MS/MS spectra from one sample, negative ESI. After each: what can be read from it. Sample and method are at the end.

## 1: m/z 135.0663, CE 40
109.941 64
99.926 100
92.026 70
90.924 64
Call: Tentative composition C5H11O4-. The spectrum may be mixed. RT = 6.3 min

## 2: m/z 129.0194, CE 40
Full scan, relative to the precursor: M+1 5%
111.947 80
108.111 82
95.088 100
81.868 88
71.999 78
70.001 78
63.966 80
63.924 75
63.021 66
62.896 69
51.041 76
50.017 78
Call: Ion formula C5H5O4-; adduct and structure open. Some main peaks are unassigned, so the spectrum may be mixed. RT = 6.3 min

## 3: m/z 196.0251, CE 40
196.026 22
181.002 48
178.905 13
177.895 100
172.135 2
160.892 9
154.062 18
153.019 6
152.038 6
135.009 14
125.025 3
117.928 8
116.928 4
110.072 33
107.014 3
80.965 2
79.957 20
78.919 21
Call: Ion formula C8H6NO5-; adduct and structure open. The spectrum may be mixed. RT = 6.2 min

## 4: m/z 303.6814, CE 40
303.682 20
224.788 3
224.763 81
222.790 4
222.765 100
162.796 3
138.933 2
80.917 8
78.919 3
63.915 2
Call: Likely inorganic or metal-containing ion. RT = 6.2 min

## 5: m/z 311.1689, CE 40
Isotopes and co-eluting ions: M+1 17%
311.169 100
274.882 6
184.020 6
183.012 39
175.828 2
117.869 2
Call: Tentative composition C17H27O3S-. RT = 6.3 min.
Peak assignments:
  183.012: C8H7O3S-
  184.020: C8H8O3S-•
  311.169: C17H27O3S- (precursor)
Chance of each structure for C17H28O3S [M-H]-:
  4-undecan-3-ylbenzenesulfonic acid, CCCCCCCCC(CC)c1ccc(S(=O)(=O)O)cc1 (28%)
  4-undecylbenzenesulfonic acid, CCCCCCCCCCCc1ccc(S(=O)(=O)O)cc1 (6%)
  C11-LAS, CCCCCCC(CCCC)c1ccc(S(=O)(=O)O)cc1 (5%)
  other (61%)

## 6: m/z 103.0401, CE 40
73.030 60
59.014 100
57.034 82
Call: Ion formula C4H7O3-; adduct and structure open. RT = 6.2 min.
Peak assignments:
  57.034: C3H5O- (CH2O2 lost)
  59.014: C2H3O2- (C2H4O lost)
  73.030: C3H5O2- (CH2O lost)

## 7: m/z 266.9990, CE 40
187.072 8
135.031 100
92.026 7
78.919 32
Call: No annotation. The spectrum may be mixed. RT = 6.2 min

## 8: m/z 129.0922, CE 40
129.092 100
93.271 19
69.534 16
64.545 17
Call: Ion formula C7H13O2-; adduct and structure open. This scan alone may not settle the call. The spectrum may be mixed. RT = 6.3 min

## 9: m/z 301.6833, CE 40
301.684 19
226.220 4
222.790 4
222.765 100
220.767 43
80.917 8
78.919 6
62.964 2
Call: Likely inorganic or metal-containing ion. RT = 6.2 min

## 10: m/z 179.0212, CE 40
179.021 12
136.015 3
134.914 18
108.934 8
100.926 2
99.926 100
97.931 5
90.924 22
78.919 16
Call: Likely inorganic or metal-containing ion. The spectrum may be mixed. RT = 6.3 min

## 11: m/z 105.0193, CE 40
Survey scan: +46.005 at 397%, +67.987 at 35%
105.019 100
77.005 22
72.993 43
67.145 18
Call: Ion formula C3H5O4-; adduct and structure open. This scan alone may not settle the call. RT = 6.2 min.
Peak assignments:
  72.993: C2HO3- (CH4O lost)
  105.019: C3H5O4- (precursor)

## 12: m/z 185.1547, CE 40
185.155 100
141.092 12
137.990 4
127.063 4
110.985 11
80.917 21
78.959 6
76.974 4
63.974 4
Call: Ion C11H21O2-, likely [M-H]- of C11H22O2; structure open. RT = 6.2 min

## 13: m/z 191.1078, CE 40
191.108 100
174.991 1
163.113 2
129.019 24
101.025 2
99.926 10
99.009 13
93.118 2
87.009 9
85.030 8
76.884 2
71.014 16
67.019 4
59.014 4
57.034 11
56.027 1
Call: Ion C12H15O2-, likely [M-H]- of C12H16O2; structure open. The spectrum may be mixed. RT = 6.1 min

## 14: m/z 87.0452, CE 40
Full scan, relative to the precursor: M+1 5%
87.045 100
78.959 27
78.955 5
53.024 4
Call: Tentative composition C4H7O2-. RT = 6.3 min

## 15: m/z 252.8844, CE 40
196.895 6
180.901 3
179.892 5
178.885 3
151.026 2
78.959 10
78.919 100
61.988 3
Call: Likely inorganic or metal-containing ion. RT = 6.3 min

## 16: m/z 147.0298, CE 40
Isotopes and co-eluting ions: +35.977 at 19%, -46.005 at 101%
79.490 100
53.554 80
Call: Tentative composition C5H7O5-. This ion alone may not settle the call. Some main peaks are unassigned, so the spectrum may be mixed. RT = 6.2 min

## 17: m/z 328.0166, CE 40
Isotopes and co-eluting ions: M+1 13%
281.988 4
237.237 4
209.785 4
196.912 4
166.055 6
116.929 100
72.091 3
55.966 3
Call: Likely inorganic or metal-containing ion. RT = 6.3 min

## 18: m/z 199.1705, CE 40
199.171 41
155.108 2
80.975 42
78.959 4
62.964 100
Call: Ion C12H23O2-, likely [M-H]- of C12H24O2; structure open. The spectrum may be mixed. RT = 6.2 min

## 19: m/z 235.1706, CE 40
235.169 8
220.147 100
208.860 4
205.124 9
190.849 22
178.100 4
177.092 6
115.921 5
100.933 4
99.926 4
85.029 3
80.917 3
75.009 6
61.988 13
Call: Tentative composition C15H23O2-. This spectrum alone may not be enough to confirm it. The spectrum may be mixed. RT = 6.3 min.
Peak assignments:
  177.092: C11H13O2- (C4H10 lost)
  205.124: C13H17O2- (C2H6 lost)
  220.147: C14H20O2-•
  235.169: C15H23O2- (precursor)

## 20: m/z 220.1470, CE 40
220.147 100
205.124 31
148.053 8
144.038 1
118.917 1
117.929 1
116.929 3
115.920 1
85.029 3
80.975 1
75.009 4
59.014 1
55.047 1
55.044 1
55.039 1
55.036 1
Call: Formula candidates: C10H23NO2P- (score 0.09, explains 46%). The spectrum may be mixed. RT = 6.3 min

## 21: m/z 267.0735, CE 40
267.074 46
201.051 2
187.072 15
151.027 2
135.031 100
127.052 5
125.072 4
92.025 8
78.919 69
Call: Tentative composition C10H11N4O5-. The spectrum may be mixed. RT = 6.2 min.
Peak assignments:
  92.025: C4H2N3-
  127.052: C5H7N2O2-
  135.031: C5H3N4O-
  267.074: C10H11N4O5- (precursor)

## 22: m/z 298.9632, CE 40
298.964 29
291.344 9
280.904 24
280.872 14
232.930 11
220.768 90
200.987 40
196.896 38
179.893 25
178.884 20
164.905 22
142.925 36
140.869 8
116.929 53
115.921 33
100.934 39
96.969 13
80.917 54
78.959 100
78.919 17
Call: Likely inorganic or metal-containing ion. RT = 6.2 min

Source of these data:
Mass spectrometer: Thermo Q Exactive HF-X Orbitrap
Method: negative ion data-dependent MS/MS
Run type: pooled QC
Run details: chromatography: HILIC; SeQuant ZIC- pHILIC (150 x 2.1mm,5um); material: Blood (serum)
Title: Aromatic Microbial Metabolite Hippuric Acid Potentiates Pro-Inflammatory Responses in Macrophages through TLR-MyD88 Signaling and Lipid Remodeling - Non-targeted metabolomics of C57BL/6 mice infected with Escherichia coli
Repository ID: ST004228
